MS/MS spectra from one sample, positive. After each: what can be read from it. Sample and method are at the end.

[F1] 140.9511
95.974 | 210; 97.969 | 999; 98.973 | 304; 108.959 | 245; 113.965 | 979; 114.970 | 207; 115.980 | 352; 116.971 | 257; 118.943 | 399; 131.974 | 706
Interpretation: Likely inorganic or metal-containing ion. Confidence 0.80. Eluted at 901 s.

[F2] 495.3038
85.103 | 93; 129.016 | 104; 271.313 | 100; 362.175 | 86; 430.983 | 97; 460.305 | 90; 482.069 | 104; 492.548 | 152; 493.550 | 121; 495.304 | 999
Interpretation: Ion formula probably C29H45NaO3P+. This ion alone may not settle the call. Eluted at 700 s.

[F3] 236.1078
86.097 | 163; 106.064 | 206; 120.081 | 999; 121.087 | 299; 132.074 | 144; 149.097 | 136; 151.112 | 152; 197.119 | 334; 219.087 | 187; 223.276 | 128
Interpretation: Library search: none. No formula scored well. Small ions: 86.097 C5H12N+. Eluted at 203 s.

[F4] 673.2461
106.065 | 308 C7H8N+; 160.043 | 259 C6H10NO2S+; 174.058 | 262 C7H12NO2S+; 191.082 | 247 C10H11N2O2+; 324.135 | 465; 333.090 | 200; 334.117 | 170; 514.211 | 451; 524.194 | 246; 673.249 | 999 precursor
Interpretation: Ion formula probably C31H41N6O7S2+. Confidence 0.58. Eluted at 208 s.
Ranked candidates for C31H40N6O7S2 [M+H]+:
CC1(C)SC(CNC(=O)C(NC(=O)C(NC(=O)C(N)c2ccccc2)C2NC(C(=O)O)C(C)(C)S2)c2ccccc2)NC1C(=O)O (0.15)
CC1(C)CNC(CN(C(=O)O)C(=O)C(NC(=O)C(NC(=O)C(N)c2ccccc2)C2NC(C(=O)O)C(C)(C)S2)c2ccccc2)S1 (in silico) (0.08)
CN(C(=O)C(NC(=O)C(NC(=O)C(N)c1ccccc1)C1NC(C(=O)O)C(C)(C)S1)c1ccccc1)C1NC(C(=O)O)C(C)(C)S1 (0.03)
none of these (0.74)

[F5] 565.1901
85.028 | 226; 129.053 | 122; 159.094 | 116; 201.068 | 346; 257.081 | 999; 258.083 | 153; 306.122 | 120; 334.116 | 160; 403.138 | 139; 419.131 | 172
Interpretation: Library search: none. No formula scored well. Neutral losses: C6H10O4 to 419.131, C6H10O5 to 403.138. Eluted at 228 s.

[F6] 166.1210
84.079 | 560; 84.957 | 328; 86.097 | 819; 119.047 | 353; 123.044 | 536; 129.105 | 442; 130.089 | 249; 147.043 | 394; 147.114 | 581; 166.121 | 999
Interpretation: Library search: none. No formula scored well. Small ions: 86.097 C5H12N+, 84.079 C5H10N+. Eluted at 41 s.

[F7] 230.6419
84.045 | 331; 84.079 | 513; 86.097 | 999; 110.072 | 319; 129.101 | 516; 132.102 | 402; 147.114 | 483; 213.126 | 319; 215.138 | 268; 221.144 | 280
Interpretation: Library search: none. No formula scored well. Eluted at 93 s.

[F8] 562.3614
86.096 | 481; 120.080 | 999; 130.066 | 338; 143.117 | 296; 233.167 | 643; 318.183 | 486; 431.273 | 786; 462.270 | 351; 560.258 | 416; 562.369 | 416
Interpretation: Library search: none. No formula scored well. Small ions: 86.096 C5H12N+. Eluted at 259 s.

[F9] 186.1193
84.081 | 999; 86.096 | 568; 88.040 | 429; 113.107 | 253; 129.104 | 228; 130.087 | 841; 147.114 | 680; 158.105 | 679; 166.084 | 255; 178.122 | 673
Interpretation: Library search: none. No formula scored well. Small ions: 113.107 C6H13N2+, 86.096 C5H12N+. Eluted at 52 s.

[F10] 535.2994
148.005 | 117 C4H6NO3S+; 249.184 | 139 C16H25O2+; 410.285 | 170; 462.271 | 328; 480.278 | 127; 484.255 | 121; 500.206 | 125; 518.227 | 121; 520.272 | 141; 535.305 | 999
Interpretation: Ion formula probably C25H47N2O8S+. A better scan would help confirm this. Confidence 0.59. Eluted at 271 s.
Ranked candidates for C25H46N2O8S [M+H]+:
C[N+](C)(C)CC(CC(=O)[O-])OC(=O)CCCCCCCC=CCCCCCC(=O)NCCS(=O)(=O)O (in silico) (0.11)
none of these (0.89)

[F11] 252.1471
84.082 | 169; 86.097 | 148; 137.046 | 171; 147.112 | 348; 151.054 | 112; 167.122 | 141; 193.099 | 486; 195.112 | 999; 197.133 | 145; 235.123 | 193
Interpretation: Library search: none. No formula scored well. Small ions: 86.097 C5H12N+, 84.082 C5H10N+. Eluted at 89 s.

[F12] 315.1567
84.081 | 193 C5H10N+; 86.097 | 999 C5H12N+; 116.071 | 872 C5H10NO2+; 120.084 | 223; 129.103 | 336 C6H13N2O+; 136.074 | 179 C8H10NO+; 147.110 | 157; 200.091 | 159 C9H14NO4+; 201.122 | 272 C9H17N2O3+; 244.168 | 136
Interpretation: Ion formula probably C14H23N2O6+. A better scan would help confirm this. Confidence 0.70. Eluted at 144 s.

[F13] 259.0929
84.044 | 535 C4H6NO+; 86.095 | 543 C5H12N+; 113.072 | 526 C5H9N2O+; 116.070 | 827 C5H10NO2+; 130.048 | 442 C5H8NO3+; 130.089 | 400; 148.059 | 735 C5H10NO4+; 161.074 | 428; 241.081 | 999 C10H13N2O5+; 259.093 | 898 precursor
Interpretation: Ion formula probably C10H15N2O6+. Confidence 0.77. Eluted at 52 s.
Ranked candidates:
O=C(O)CCC1N=C(O)C(CCC(=O)O)N=C1O as [M+H]+ (0.30)
.gamma.-Glutamyl-L-glutamic Acid, NC(CCC(=O)NC(CCC(=O)O)C(=O)O)C(=O)O as [M+H-H2O]+ (0.22)
PyroGlu-Glu, O=C(O)CCC(NC(=O)C1CCC(=O)N1)C(=O)O as [M+H]+ (0.07)
none of these (0.41)

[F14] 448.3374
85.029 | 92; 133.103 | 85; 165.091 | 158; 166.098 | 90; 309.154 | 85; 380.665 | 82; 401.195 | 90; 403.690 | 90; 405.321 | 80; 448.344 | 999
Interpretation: Ion formula probably C27H46NO4+. A better scan would help confirm this. Eluted at 462 s.

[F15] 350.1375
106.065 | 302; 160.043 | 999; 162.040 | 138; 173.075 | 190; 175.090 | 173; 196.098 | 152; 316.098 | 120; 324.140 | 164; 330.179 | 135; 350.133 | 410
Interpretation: Ion formula probably C19H21NNaO4+. This ion alone may not settle the call. Some main peaks are unassigned, so the spectrum may be mixed. Eluted at 253 s.

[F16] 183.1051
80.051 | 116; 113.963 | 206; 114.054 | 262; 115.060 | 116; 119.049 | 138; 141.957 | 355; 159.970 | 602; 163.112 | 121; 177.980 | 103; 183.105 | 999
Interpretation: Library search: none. No formula scored well. Eluted at 60 s.

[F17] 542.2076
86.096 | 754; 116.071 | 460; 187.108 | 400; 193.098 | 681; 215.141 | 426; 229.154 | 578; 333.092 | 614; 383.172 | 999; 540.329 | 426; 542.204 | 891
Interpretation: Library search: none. No formula scored well. Small ions: 116.071 C5H10NO2+, 86.096 C5H12N+. Eluted at 179 s.

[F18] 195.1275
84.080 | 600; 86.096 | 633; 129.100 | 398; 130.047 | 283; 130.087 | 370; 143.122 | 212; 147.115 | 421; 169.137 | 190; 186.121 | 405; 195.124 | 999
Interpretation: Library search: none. No formula scored well. Small ions: 86.096 C5H12N+. Eluted at 86 s.

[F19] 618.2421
213.131 | 179 C12H21OS+; 395.253 | 241; 462.261 | 264; 480.283 | 215 C22H42NO10+; 485.245 | 182 C21H41O10S+; 520.265 | 999; 538.302 | 250 C26H45NNaO9+; 574.205 | 191 C24H41NNaO9S2+; 616.312 | 212; 616.378 | 176
Interpretation: Ion formula probably C26H45NNaO10S2+. A better scan would help confirm this. Confidence 0.73. Eluted at 275 s.

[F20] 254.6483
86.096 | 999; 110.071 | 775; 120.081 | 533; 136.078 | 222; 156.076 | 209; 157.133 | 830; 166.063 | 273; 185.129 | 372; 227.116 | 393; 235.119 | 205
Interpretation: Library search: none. No formula scored well. Eluted at 123 s.

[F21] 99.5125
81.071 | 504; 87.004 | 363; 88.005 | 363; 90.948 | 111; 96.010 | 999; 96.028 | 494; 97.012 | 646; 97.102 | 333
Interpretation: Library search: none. No formula scored well. Eluted at 380 s.

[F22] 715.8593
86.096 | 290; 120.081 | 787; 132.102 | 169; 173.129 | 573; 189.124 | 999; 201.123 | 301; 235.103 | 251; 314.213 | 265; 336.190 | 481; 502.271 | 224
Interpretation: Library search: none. No formula scored well. Small ions: 120.081 C8H10N+, 86.096 C5H12N+. Eluted at 337 s.

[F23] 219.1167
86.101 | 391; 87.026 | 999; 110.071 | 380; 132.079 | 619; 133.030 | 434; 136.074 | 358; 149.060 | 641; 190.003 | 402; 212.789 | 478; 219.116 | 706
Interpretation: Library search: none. No formula scored well. Eluted at 191 s.

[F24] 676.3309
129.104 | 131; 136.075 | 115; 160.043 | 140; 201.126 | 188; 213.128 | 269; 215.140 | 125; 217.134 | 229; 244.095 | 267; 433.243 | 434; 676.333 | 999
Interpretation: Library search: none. No formula scored well. Small ions: 129.104 C6H13N2O+. Eluted at 202 s.

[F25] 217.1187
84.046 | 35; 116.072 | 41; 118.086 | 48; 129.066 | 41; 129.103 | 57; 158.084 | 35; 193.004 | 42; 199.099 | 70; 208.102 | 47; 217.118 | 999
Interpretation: Ion formula probably C9H17N2O4+. This ion alone may not settle the call. Eluted at 20 s.

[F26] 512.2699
86.096 | 649 C5H12N+; 116.071 | 348 C5H10NO2+; 120.081 | 455 C8H10N+; 146.028 | 382 C5H8NO2S+; 160.044 | 424 C6H10NO2S+; 197.131 | 382 C15H17+; 471.219 | 288; 476.244 | 999 C26H38NO5S+; 494.257 | 361 C26H40NO6S+; 512.270 | 343 precursor
Interpretation: Ion formula probably C26H42NO7S+. A better scan would help confirm this. Confidence 0.84. Eluted at 196 s.

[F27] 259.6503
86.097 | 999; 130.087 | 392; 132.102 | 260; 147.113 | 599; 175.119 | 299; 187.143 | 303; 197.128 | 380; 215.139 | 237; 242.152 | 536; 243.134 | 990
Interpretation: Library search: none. No formula scored well. Eluted at 94 s.

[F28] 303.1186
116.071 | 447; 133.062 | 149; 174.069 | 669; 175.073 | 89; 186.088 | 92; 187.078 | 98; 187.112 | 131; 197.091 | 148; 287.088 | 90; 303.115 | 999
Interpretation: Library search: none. No formula scored well. Small ions: 116.071 C5H10NO2+. Eluted at 48 s.

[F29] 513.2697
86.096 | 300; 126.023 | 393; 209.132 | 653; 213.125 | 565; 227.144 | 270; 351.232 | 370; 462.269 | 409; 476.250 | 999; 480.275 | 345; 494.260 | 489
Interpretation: The ion is C26H42NO7S+. What was isolated is the M+1 isotope of that ion. Confidence 0.94. Eluted at 226 s.

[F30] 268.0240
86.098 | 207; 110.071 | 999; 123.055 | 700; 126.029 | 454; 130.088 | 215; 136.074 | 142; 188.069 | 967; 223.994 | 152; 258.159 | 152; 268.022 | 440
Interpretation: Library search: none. No formula scored well. Neutral losses: SO3 to 188.069. Eluted at 51 s.

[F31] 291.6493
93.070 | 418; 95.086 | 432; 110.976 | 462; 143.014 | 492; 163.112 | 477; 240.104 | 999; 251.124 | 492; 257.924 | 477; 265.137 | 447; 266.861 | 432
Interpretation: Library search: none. No formula scored well. Eluted at 426 s.

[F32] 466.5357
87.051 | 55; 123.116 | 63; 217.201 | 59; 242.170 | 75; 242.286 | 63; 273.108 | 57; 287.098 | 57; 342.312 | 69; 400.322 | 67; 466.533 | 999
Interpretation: Ion formula probably C32H68N+. Eluted at 622 s.

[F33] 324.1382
86.096 | 671 C5H12N+; 120.081 | 397 C8H10N+; 130.086 | 256 C6H12NO2+; 147.113 | 236 C6H15N2O2+; 160.043 | 229 C6H10NO2S+; 174.059 | 206 C7H12NO2S+; 211.142 | 224 C11H19N2O2+; 244.162 | 195; 316.675 | 372; 324.136 | 999 precursor
Interpretation: Tentatively CC1(C)SC(CNC(=O)C(N)c2ccccc2)NC1C(=O)O (C15H21N3O3S, [M+H]+). Confidence 0.52. Eluted at 141 s.
Ranked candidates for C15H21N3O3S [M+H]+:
CC1(C)SC(CNC(=O)C(N)c2ccccc2)NC1C(=O)O (0.52)
none of these (0.48)

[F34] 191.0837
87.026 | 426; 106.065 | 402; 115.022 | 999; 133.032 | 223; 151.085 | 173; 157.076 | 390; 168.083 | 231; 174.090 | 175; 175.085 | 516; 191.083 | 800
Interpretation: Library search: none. No formula scored well. Eluted at 136 s.

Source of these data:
Source: Mus musculus
MS platform: maXis
Strain: C57Bl/6
Genotype: Iga knockout
Material: feces
Method: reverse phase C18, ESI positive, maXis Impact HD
Health: NASH, obesity, HCC, no IgA, ABX
Treatment: high-fat diet
Extract: ethanol-water (9:1)
Antibiotics: ampicillin, vancomycin, neomycin, metronidazole
Time: 11 months
Data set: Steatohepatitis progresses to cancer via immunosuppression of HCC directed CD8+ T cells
